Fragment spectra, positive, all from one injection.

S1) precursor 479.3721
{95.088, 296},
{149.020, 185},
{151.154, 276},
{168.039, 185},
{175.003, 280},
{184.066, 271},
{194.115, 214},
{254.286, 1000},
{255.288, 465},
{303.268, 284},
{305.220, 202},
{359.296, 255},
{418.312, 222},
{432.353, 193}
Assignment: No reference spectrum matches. Formula: undetermined. Low-mass fragments fit 168.039 C6H6N3O3+. RT = 8.5 min

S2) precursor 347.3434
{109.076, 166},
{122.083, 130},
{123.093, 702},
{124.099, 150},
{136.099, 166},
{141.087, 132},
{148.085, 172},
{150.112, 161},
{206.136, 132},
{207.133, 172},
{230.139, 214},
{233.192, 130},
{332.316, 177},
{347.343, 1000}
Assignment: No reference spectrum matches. Formula: undetermined. Low-mass fragments fit 123.093 C7H11N2+, 109.076 C6H9N2+. RT = 10.5 min

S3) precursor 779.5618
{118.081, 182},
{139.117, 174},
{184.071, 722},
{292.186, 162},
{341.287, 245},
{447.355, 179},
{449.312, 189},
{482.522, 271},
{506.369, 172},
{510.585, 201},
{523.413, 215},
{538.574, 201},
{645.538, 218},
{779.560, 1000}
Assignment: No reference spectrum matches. Formula: undetermined. RT = 11.4 min

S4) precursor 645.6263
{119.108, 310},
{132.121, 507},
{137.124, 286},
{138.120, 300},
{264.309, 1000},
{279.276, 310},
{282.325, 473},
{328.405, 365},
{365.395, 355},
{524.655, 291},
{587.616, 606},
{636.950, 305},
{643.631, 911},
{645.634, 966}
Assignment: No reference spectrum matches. Formula: undetermined. Low-mass fragments fit 119.108 C6H15O2+. RT = 12.4 min

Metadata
Study organism: Pseudomonas aeruginosa group
Mass spectrometer: maXis
This injection: material: sputum culture in artificial CF medium; health: cystic fibrosis; setting: pH 6.5
Data set: WinCF pH Experiments
